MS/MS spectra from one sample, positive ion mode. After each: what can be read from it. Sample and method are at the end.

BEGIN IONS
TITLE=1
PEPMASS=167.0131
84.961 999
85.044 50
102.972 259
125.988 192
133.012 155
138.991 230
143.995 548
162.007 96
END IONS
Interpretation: Reads as inorganic or metal-containing ion. Retention time: 1.0 min.

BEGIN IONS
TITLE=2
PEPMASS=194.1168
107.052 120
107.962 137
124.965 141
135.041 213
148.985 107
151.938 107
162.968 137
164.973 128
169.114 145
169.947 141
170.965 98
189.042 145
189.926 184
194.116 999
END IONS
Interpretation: The ion is C11H16NO2+. This scan alone may not settle the call. Much of the strong signal is not assigned to this ion. Retention time: 1.0 min.

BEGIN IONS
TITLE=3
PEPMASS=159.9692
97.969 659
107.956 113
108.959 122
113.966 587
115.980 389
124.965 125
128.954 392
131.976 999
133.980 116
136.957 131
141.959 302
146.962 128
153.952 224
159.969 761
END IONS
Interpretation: Reads as inorganic or metal-containing ion. Retention time: 1.1 min.

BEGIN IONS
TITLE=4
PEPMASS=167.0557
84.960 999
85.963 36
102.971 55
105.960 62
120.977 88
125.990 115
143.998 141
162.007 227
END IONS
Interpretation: Tentative composition C5H11O6+. This scan alone may not settle the call. Much of the strong signal is not assigned to this ion. Retention time: 1.1 min.

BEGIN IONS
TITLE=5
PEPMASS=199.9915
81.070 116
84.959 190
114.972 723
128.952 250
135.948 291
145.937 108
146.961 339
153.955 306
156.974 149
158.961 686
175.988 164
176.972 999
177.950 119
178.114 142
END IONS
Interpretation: Reads as inorganic or metal-containing ion. Retention time: 1.4 min.

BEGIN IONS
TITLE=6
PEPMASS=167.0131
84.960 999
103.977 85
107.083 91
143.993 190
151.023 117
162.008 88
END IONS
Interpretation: Reads as inorganic or metal-containing ion. Retention time: 1.4 min.

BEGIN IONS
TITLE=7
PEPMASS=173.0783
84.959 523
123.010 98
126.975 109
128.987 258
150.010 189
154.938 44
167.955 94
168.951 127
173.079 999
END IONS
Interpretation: Tentative composition C6H14NaO4+. This ion alone may not settle the call. Retention time: 1.4 min.

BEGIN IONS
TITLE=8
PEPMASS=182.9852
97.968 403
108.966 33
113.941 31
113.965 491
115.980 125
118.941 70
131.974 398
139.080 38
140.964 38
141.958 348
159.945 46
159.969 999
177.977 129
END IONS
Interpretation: Reads as inorganic or metal-containing ion. Retention time: 1.6 min.

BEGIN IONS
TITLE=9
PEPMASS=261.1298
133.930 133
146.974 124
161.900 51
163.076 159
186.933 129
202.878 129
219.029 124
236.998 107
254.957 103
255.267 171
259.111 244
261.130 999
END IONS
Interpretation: Tentative composition C10H22NaO6+. This ion alone may not settle the call. Retention time: 1.8 min.

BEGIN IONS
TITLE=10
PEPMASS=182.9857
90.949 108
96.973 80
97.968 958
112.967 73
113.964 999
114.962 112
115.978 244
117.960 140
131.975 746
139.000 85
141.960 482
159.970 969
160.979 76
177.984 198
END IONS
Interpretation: Reads as inorganic or metal-containing ion. Retention time: 2.0 min.

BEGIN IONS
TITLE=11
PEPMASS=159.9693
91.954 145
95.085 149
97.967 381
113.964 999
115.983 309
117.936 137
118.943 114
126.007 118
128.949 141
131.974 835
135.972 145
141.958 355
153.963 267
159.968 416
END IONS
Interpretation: Reads as inorganic or metal-containing ion. Retention time: 2.0 min.

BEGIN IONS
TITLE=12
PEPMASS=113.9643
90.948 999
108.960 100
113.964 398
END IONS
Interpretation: Reads as iron adduct ion (FeC2H4NO+). This scan alone may not settle the call. Retention time: 2.3 min.

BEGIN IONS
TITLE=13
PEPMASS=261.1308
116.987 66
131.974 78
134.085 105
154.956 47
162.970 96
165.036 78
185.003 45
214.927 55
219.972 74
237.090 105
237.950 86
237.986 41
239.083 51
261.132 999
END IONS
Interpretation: Tentative composition C10H22NaO6+. This ion alone may not settle the call. Retention time: 2.3 min.

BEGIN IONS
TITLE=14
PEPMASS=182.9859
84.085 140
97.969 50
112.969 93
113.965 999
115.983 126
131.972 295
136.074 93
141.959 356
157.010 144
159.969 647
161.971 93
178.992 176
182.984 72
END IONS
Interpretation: Reads as inorganic or metal-containing ion. Retention time: 2.5 min.

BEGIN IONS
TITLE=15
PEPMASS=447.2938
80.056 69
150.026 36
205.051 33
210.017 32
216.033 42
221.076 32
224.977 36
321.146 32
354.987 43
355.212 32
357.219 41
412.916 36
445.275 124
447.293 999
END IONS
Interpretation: Tentative composition C21H44NaO8+. This ion alone may not settle the call. Retention time: 3.0 min.

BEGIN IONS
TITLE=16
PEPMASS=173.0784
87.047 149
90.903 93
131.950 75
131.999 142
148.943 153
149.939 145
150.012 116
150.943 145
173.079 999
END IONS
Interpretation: The ion is C6H14NaO4+. This ion alone may not settle the call. Retention time: 3.2 min.

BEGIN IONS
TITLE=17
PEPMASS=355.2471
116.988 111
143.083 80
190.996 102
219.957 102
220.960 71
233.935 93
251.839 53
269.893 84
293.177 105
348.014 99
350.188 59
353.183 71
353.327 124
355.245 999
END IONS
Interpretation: Tentative composition C18H36NaO5+. This ion alone may not settle the call. Retention time: 3.5 min.

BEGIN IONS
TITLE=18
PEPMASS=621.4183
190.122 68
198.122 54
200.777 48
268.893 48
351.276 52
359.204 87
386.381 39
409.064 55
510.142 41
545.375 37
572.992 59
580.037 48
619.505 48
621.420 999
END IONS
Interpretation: Tentative composition C30H62NaO11+. This ion alone may not settle the call. Retention time: 3.5 min.

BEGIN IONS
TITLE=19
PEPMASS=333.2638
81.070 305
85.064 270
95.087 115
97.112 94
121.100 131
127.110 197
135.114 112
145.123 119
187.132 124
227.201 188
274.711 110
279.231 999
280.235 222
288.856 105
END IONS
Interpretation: Likely formula C18H36O5 ([M+H]+, ion C18H37O5+). Retention time: 3.5 min.
Peak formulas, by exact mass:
  81.070: C6H9+
  85.064: C5H9O+
  121.100: C9H13+
  145.123: C8H17O2+ (loss of C10H20O3)
  187.132: C10H19O3+ (loss of C8H18O2)
  227.201: C14H27O2+ (loss of C4H10O3)
  279.231: C18H31O2+ (loss of 3 H2O)

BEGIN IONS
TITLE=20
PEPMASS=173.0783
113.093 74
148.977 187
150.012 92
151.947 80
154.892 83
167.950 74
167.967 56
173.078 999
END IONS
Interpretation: The ion is C6H14NaO4+. This ion alone may not settle the call. Retention time: 3.7 min.

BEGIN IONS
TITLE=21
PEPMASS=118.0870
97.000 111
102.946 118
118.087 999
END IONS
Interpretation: Tentative composition C5H12NO2+. This scan alone may not settle the call. Retention time: 4.1 min.

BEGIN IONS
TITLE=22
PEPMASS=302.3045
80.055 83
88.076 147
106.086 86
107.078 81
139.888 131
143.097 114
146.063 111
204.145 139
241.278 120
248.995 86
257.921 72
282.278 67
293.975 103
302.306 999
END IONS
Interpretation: Tentative composition C18H40NO2+. Retention time: 4.9 min.

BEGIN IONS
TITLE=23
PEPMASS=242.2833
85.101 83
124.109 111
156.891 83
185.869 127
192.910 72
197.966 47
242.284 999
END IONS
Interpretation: Tentative composition C16H36N+. Retention time: 5.2 min.

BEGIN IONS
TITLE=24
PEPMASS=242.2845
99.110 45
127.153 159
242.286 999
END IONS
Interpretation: The ion is C16H36N+. This scan alone may not settle the call. Retention time: 5.2 min.

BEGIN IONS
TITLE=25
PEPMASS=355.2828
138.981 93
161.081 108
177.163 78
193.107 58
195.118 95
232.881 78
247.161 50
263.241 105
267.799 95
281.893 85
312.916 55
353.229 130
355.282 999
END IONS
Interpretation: The ion is C21H39O4+. This scan alone may not settle the call. Retention time: 5.4 min.

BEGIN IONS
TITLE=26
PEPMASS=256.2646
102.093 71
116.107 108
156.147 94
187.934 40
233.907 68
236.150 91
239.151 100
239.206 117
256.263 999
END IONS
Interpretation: The ion is C16H34NO+. This scan alone may not settle the call. Retention time: 5.9 min.

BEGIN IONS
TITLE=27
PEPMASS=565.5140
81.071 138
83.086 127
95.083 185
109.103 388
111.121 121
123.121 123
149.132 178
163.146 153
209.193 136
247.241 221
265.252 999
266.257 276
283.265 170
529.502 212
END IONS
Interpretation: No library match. No formula scored well. Retention time: 6.4 min.

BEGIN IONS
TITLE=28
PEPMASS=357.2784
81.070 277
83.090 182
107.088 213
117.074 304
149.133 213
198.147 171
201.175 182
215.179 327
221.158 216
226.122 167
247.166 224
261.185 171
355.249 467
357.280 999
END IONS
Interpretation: The ion is C24H37O2+. This scan alone may not settle the call. Much of the strong signal is not assigned to this ion. Retention time: 6.9 min.

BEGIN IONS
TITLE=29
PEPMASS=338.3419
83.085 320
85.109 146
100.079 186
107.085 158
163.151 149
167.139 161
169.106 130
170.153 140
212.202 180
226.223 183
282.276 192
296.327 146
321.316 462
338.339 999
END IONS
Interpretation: Probably FA 22:1 amide, C22H43NO, as [M+H]+. Retention time: 7.1 min.

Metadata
MS platform: maXis
This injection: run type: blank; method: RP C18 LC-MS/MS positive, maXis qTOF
Study: AMG 500 antibiotics 09222016
